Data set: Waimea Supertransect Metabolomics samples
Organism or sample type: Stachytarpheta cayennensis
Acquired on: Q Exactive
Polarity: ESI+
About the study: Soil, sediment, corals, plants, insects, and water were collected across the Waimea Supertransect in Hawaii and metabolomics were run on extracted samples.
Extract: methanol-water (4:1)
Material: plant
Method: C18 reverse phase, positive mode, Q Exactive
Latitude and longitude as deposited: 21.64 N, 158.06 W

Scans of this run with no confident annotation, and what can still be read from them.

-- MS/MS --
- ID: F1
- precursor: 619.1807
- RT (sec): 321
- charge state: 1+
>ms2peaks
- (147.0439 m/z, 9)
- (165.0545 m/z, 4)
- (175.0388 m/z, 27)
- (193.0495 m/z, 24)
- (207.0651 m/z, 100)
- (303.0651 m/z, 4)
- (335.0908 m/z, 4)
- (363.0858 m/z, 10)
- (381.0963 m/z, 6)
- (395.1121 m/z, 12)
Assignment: Best ion formula, uncertain: C33H31O12+. Estimated probability 0.75.
Annotated peaks: 395.1121: C22H19O7+ | 381.0963: C21H17O7+ | 363.0858: C21H15O6+ | 335.0908: C20H15O5+ | 303.0651: C19H11O4+ | 207.0651: C11H11O4+ | 193.0495: C10H9O4+ | 175.0388: C10H7O3+ | 147.0439: C9H7O2+

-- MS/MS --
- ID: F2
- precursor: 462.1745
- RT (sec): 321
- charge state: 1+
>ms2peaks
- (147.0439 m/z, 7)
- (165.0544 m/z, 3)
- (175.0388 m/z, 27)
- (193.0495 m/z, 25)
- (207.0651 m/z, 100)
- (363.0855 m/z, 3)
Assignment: Ion C23H28NO9+, likely [M+NH4]+ of C23H24O9; structure open. Estimated probability 0.80.
Annotated peaks: 207.0651: C11H11O4+ | 193.0495: C10H9O4+ | 175.0388: C10H7O3+ | 147.0439: C9H7O2+

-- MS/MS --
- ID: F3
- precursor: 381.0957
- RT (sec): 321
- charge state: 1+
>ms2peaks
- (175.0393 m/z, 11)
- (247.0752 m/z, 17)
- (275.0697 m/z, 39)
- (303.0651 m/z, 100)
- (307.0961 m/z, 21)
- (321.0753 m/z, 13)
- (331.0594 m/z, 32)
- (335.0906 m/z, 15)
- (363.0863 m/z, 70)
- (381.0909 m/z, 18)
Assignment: Best ion formula, uncertain: C21H17O7+. Estimated probability 0.66.
Annotated peaks: 363.0863: C21H15O6+ (loss of H2O) | 321.0753: C19H13O5+ (loss of C2H4O2) | 307.0961: C19H15O4+ (loss of C2H2O3) | 303.0651: C19H11O4+ (loss of C2H6O3) | 275.0697: C18H11O3+ | 247.0752: C17H11O2+ | 175.0393: C10H7O3+

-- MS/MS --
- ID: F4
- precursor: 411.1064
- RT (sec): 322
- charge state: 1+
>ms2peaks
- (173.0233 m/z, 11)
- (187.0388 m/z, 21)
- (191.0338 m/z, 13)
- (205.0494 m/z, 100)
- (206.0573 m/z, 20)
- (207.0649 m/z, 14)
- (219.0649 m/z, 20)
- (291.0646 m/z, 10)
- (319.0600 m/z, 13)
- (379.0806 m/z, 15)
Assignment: Best ion formula, uncertain: C22H19O8+. Estimated probability 0.52.
Annotated peaks: 379.0806: C21H15O7+ (loss of CH4O) | 319.0600: C19H11O5+ (loss of C3H8O3) | 291.0646: C18H11O4+ | 219.0649: C12H11O4+ | 207.0649: C11H11O4+ | 206.0573: C11H10O4+• | 205.0494: C11H9O4+ | 191.0338: C10H7O4+ | 187.0388: C11H7O3+

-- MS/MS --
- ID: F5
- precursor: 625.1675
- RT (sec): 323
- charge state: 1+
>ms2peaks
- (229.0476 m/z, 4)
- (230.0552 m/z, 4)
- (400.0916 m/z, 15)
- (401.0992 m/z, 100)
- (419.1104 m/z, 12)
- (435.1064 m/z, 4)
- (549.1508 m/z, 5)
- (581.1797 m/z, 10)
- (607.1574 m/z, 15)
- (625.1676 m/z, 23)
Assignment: Best ion formula, uncertain: C33H30NaO11+. This ion alone may not settle the call. Estimated probability 0.71.
Annotated peaks: 625.1676: C33H30NaO11+ precursor | 607.1574: C33H28NaO10+ (loss of H2O) | 581.1797: C32H30NaO9+ (loss of CO2) | 435.1064: C22H20NaO8+ | 419.1104: C22H20NaO7+ | 401.0992: C22H18NaO6+ | 400.0916: C22H17NaO6+•

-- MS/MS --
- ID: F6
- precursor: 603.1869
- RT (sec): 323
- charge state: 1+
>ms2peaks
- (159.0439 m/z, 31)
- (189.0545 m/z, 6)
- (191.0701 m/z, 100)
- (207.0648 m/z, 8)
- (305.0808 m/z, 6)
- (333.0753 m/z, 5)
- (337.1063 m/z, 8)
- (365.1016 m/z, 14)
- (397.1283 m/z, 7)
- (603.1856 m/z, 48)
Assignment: Ranked ion formulas (unconfirmed): C33H31O11+ (93% of fragment height).

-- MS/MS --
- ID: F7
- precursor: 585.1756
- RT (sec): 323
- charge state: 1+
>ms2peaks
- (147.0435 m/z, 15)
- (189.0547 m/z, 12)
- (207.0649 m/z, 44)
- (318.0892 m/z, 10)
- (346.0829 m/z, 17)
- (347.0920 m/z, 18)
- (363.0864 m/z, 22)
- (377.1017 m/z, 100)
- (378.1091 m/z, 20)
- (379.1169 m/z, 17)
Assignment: Best ion formula, uncertain: C33H29O10+. Estimated probability 0.50.
Annotated peaks: 379.1169: C22H19O6+ | 378.1091: C22H18O6+• | 377.1017: C22H17O6+ | 363.0864: C21H15O6+ | 347.0920: C21H15O5+ | 346.0829: C21H14O5+• | 318.0892: C20H14O4+• | 207.0649: C11H11O4+ | 189.0547: C11H9O3+ | 147.0435: C9H7O2+

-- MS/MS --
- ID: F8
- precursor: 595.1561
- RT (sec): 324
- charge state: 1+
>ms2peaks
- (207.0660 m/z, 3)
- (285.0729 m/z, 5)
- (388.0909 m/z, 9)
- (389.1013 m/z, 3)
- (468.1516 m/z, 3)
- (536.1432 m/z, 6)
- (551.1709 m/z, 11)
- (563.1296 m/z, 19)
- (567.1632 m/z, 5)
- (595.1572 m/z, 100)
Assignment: Ion C32H28NaO10+, likely [M+Na]+ of C32H28O10; structure open. A better scan would help confirm this. Estimated probability 0.74.
Annotated peaks: 595.1572: C32H28NaO10+ precursor | 567.1632: C31H28NaO9+ (loss of CO) | 551.1709: C31H28NaO8+ (loss of CO2) | 536.1432: C30H25NaO8+• | 388.0909: C21H17NaO6+• | 285.0729: C14H14NaO5+ | 207.0660: C11H11O4+

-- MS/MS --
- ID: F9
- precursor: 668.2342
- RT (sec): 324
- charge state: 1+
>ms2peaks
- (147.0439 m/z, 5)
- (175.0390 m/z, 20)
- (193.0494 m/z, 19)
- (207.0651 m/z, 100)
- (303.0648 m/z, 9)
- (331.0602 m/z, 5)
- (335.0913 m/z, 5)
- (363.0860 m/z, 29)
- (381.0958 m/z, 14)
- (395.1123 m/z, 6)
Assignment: Best ion formula, uncertain: C34H38NO13+. Estimated probability 0.70.
Annotated peaks: 395.1123: C22H19O7+ | 363.0860: C21H15O6+ | 335.0913: C20H15O5+ | 331.0602: C20H11O5+ | 303.0648: C19H11O4+ | 207.0651: C11H11O4+ | 193.0494: C10H9O4+ | 175.0390: C10H7O3+ | 147.0439: C9H7O2+

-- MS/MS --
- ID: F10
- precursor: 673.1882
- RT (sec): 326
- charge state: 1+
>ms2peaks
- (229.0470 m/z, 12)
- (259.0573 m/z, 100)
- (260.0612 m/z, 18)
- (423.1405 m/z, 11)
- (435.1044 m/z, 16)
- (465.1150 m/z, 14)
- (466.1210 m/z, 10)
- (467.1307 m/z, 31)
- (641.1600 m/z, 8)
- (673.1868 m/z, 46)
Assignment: Best ion formula, uncertain: C34H34NaO13+. Estimated probability 0.68.
Annotated peaks: 673.1868: C34H34NaO13+ precursor | 467.1307: C23H24NaO9+ | 465.1150: C23H22NaO9+ | 435.1044: C22H20NaO8+ | 423.1405: C22H24NaO7+ | 259.0573: C12H12NaO5+ | 229.0470: C11H10NaO4+

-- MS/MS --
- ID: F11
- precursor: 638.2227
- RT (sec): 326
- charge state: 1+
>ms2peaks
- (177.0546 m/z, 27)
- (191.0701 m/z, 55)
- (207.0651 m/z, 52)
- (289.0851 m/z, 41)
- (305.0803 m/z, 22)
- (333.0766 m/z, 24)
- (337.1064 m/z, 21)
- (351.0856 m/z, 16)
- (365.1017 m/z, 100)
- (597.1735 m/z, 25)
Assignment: Ion C33H36NO12+, likely [M+NH4]+ of C33H32O12; structure open. Estimated probability 0.87.
Annotated peaks: 365.1017: C21H17O6+ | 351.0856: C20H15O6+ | 337.1064: C20H17O5+ | 333.0766: C20H13O5+ | 305.0803: C19H13O4+ | 207.0651: C11H11O4+ | 191.0701: C11H11O3+ | 177.0546: C10H9O3+

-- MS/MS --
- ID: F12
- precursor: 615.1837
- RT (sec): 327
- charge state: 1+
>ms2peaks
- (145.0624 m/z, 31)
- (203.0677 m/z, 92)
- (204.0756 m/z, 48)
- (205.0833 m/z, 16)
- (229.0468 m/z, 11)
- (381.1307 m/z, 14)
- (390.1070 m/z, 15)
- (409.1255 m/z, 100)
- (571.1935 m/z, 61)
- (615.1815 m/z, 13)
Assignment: Ion C32H32NaO11+, likely [M+Na]+ of C32H32O11; structure open. Estimated probability 0.71.
Annotated peaks: 615.1815: C32H32NaO11+ precursor | 571.1935: C31H32NaO9+ (loss of CO2) | 409.1255: C21H22NaO7+ | 390.1070: C21H19NaO6+• | 381.1307: C20H22NaO6+ | 229.0468: C11H10NaO4+ | 205.0833: C10H14NaO3+ | 204.0756: C10H13NaO3+• | 203.0677: C10H12NaO3+ | 145.0624: C8H10NaO+

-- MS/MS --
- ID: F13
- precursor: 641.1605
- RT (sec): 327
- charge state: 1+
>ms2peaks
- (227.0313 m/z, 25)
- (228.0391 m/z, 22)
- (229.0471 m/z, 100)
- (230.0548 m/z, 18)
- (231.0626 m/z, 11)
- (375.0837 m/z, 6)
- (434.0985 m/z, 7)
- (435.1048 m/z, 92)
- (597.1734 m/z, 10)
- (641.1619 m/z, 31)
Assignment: Best ion formula, uncertain: C33H30NaO12+. This ion alone may not settle the call. Estimated probability 0.58.
Annotated peaks: 641.1619: C33H30NaO12+ precursor | 597.1734: C32H30NaO10+ (loss of CO2) | 435.1048: C22H20NaO8+ | 375.0837: C20H16NaO6+ | 231.0626: C11H12NaO4+ | 230.0548: C11H11NaO4+• | 229.0471: C11H10NaO4+ | 228.0391: C11H9NaO4+• | 227.0313: C11H8NaO4+

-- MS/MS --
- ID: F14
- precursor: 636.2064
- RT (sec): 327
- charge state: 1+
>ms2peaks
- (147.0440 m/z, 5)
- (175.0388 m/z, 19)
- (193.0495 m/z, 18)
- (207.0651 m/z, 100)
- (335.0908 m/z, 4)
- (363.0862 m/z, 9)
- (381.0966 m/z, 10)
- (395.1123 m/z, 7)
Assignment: Ion C33H34NO12+, likely [M+NH4]+ of C33H30O12; structure open. Estimated probability 0.87.
Annotated peaks: 395.1123: C22H19O7+ | 381.0966: C21H17O7+ | 363.0862: C21H15O6+ | 207.0651: C11H11O4+ | 193.0495: C10H9O4+ | 175.0388: C10H7O3+ | 147.0440: C9H7O2+

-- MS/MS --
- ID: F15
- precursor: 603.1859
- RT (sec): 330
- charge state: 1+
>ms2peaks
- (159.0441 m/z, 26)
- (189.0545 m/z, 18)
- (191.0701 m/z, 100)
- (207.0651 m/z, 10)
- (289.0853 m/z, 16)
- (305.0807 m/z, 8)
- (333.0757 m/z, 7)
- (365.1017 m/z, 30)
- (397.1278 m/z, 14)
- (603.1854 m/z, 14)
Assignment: Ranked ion formulas (unconfirmed): C33H31O11+ (97% of fragment height). Top candidate: [M+H]+ of C33H30O11. Assuming C33H31O11+: assigned ions: 397.1278 C22H21O7+, 365.1017 C21H17O6+, 333.0757 C20H13O5+, 305.0807 C19H13O4+, 289.0853 C19H13O3+, 207.0651 C11H11O4+, 191.0701 C11H11O3+, 189.0545 C11H9O3+, 159.0441 C10H7O2+.

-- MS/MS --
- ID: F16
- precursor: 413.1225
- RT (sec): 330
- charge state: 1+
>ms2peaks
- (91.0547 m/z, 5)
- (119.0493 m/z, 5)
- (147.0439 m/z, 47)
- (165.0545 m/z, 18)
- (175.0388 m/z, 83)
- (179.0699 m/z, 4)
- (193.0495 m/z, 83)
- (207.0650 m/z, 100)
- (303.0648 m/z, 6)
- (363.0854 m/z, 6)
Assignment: Best ion formula, uncertain: C22H21O8+. Estimated probability 0.59.
Annotated peaks: 303.0648: C19H11O4+ | 207.0650: C11H11O4+ | 193.0495: C10H9O4+ | 179.0699: C10H11O3+ | 175.0388: C10H7O3+ | 165.0545: C9H9O3+ | 147.0439: C9H7O2+ | 119.0493: C8H7O+ | 91.0547: C7H7+

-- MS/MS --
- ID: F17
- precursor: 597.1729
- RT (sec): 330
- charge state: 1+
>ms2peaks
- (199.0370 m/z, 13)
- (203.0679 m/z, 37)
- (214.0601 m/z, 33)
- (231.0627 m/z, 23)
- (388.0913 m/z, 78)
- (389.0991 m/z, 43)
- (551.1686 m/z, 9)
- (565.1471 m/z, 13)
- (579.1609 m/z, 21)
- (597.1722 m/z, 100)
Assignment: Best ion formula, uncertain: C32H30NaO10+. This ion alone may not settle the call. Estimated probability 0.64.
Annotated peaks: 597.1722: C32H30NaO10+ precursor | 565.1471: C31H26NaO9+ (loss of CH4O) | 551.1686: C31H28NaO8+ (loss of CH2O2) | 389.0991: C21H18NaO6+ | 388.0913: C21H17NaO6+• | 231.0627: C11H12NaO4+ | 214.0601: C11H11NaO3+• | 203.0679: C10H12NaO3+ | 199.0370: C10H8NaO3+

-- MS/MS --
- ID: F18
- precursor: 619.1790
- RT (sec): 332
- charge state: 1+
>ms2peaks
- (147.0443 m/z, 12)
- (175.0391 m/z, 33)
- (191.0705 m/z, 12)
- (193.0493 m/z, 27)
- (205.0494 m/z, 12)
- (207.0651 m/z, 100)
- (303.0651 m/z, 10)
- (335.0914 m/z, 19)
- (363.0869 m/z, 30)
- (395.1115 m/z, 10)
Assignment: Best ion formula, uncertain: C33H31O12+. Estimated probability 0.75.
Annotated peaks: 363.0869: C21H15O6+ | 335.0914: C20H15O5+ | 303.0651: C19H11O4+ | 207.0651: C11H11O4+ | 205.0494: C11H9O4+ | 193.0493: C10H9O4+ | 191.0705: C11H11O3+ | 175.0391: C10H7O3+ | 147.0443: C9H7O2+

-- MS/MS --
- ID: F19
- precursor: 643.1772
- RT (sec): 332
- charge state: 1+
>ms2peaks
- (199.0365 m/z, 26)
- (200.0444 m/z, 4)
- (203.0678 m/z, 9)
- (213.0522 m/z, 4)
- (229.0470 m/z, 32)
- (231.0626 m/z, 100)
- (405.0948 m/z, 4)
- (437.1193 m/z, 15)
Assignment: Ion C33H32NaO12+, likely [M+Na]+ of C33H32O12; structure open. Estimated probability 0.80.
Annotated peaks: 437.1193: C31H17O3+ | 405.0948: C21H18NaO7+ | 231.0626: C11H12NaO4+ | 229.0470: C11H10NaO4+ | 203.0678: C10H12NaO3+ | 199.0365: C10H8NaO3+

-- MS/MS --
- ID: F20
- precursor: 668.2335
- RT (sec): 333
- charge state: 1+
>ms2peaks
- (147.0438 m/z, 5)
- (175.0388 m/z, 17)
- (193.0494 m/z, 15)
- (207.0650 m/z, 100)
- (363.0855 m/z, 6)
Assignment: Best ion formula, uncertain: C34H38NO13+. Estimated probability 0.70.
Annotated peaks: 207.0650: C11H11O4+ | 193.0494: C10H9O4+ | 175.0388: C10H7O3+ | 147.0438: C9H7O2+

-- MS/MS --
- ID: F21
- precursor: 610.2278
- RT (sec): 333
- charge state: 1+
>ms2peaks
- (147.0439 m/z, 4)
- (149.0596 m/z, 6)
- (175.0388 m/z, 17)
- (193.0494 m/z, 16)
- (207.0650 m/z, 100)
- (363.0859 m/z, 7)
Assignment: Best ion formula, uncertain: C32H36NO11+. Estimated probability 0.80.
Annotated peaks: 363.0859: C21H15O6+ | 207.0650: C11H11O4+ | 193.0494: C10H9O4+ | 175.0388: C10H7O3+ | 149.0596: C9H9O2+ | 147.0439: C9H7O2+

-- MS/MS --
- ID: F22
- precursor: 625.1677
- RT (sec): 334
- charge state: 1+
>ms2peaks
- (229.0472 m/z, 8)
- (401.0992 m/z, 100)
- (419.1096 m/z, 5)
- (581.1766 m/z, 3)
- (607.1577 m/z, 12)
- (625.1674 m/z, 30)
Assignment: Best ion formula, uncertain: C33H30NaO11+. This ion alone may not settle the call. Estimated probability 0.78.
Annotated peaks: 625.1674: C33H30NaO11+ precursor | 607.1577: C33H28NaO10+ (loss of H2O) | 419.1096: C22H20NaO7+ | 401.0992: C22H18NaO6+ | 229.0472: C11H10NaO4+

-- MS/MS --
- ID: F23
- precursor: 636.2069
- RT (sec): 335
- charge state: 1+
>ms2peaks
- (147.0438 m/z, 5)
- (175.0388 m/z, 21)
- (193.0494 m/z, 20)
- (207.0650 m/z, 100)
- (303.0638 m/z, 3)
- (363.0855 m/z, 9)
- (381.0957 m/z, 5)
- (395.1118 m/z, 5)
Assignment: Ion C33H34NO12+, likely [M+NH4]+ of C33H30O12; structure open. Estimated probability 0.87.
Annotated peaks: 395.1118: C22H19O7+ | 207.0650: C11H11O4+ | 193.0494: C10H9O4+ | 175.0388: C10H7O3+ | 147.0438: C9H7O2+

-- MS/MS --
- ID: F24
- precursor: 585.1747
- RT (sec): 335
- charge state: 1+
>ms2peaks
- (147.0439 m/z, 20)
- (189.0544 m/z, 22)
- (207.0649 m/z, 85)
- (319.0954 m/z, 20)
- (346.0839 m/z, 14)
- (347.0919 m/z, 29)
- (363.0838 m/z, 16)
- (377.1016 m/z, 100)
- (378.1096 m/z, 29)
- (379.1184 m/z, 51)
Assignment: Best ion formula, uncertain: C33H29O10+. Estimated probability 0.50.
Annotated peaks: 379.1184: C22H19O6+ | 378.1096: C22H18O6+• | 377.1016: C22H17O6+ | 347.0919: C21H15O5+ | 346.0839: C21H14O5+• | 207.0649: C11H11O4+ | 189.0544: C11H9O3+ | 147.0439: C9H7O2+

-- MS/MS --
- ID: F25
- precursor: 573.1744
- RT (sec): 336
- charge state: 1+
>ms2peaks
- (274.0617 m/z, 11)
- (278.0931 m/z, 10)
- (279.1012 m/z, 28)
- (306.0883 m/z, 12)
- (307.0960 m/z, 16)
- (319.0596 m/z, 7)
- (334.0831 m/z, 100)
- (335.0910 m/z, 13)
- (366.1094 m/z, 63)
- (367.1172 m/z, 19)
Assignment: Best ion formula, uncertain: C32H29O10+. This ion alone may not settle the call. Estimated probability 0.73.
Annotated peaks: 367.1172: C21H19O6+ | 366.1094: C21H18O6+• | 335.0910: C20H15O5+ | 334.0831: C20H14O5+• | 319.0596: C19H11O5+ | 307.0960: C19H15O4+ | 306.0883: C19H14O4+• | 279.1012: C18H15O3+

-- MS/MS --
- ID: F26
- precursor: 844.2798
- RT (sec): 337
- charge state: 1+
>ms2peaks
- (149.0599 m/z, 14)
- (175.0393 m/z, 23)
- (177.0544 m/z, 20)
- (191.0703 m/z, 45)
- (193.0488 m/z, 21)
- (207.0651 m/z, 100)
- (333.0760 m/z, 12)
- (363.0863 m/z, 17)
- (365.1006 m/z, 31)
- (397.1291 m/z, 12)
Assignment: Unassigned.

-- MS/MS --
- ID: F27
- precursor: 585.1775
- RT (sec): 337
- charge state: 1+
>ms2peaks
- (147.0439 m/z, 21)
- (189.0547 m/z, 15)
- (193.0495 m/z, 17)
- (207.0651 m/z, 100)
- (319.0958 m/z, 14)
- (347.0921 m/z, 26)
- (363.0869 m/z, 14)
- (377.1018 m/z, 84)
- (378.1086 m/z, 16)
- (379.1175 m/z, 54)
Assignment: Best ion formula, uncertain: C33H29O10+. Estimated probability 0.50.
Annotated peaks: 379.1175: C22H19O6+ | 377.1018: C22H17O6+ | 363.0869: C21H15O6+ | 347.0921: C21H15O5+ | 319.0958: C20H15O4+ | 207.0651: C11H11O4+ | 193.0495: C10H9O4+ | 189.0547: C11H9O3+ | 147.0439: C9H7O2+

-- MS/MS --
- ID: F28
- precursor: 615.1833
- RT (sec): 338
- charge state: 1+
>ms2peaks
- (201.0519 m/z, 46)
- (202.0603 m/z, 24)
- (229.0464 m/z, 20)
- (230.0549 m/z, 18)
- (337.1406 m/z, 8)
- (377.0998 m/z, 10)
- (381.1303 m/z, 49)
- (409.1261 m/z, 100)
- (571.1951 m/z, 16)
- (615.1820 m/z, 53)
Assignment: Best ion formula, uncertain: C32H32NaO11+. A better scan would help confirm this. Estimated probability 0.70.
Annotated peaks: 615.1820: C32H32NaO11+ precursor | 571.1951: C31H32NaO9+ (loss of CO2) | 409.1261: C21H22NaO7+ | 381.1303: C20H22NaO6+ | 377.0998: C20H18NaO6+ | 337.1406: C19H22NaO4+ | 230.0549: C11H11NaO4+• | 202.0603: C10H11NaO3+• | 201.0519: C10H10NaO3+

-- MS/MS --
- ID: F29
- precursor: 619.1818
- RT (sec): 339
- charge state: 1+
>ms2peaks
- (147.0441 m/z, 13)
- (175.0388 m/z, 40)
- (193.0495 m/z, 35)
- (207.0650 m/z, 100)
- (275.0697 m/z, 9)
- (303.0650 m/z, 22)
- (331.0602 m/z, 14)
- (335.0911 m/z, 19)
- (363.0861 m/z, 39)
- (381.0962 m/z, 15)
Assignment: Best ion formula, uncertain: C33H31O12+. Estimated probability 0.75.
Annotated peaks: 381.0962: C21H17O7+ | 363.0861: C21H15O6+ | 335.0911: C20H15O5+ | 331.0602: C20H11O5+ | 303.0650: C19H11O4+ | 275.0697: C18H11O3+ | 207.0650: C11H11O4+ | 193.0495: C10H9O4+ | 175.0388: C10H7O3+ | 147.0441: C9H7O2+

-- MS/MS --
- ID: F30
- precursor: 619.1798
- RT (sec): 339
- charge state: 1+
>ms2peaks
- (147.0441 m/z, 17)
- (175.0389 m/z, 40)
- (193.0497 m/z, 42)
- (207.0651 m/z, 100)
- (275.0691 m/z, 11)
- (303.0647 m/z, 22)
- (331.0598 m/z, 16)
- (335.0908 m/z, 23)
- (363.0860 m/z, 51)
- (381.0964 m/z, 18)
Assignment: Best ion formula, uncertain: C33H31O12+. Estimated probability 0.75.
Annotated peaks: 381.0964: C21H17O7+ | 363.0860: C21H15O6+ | 335.0908: C20H15O5+ | 331.0598: C20H11O5+ | 303.0647: C19H11O4+ | 207.0651: C11H11O4+ | 193.0497: C10H9O4+ | 175.0389: C10H7O3+ | 147.0441: C9H7O2+
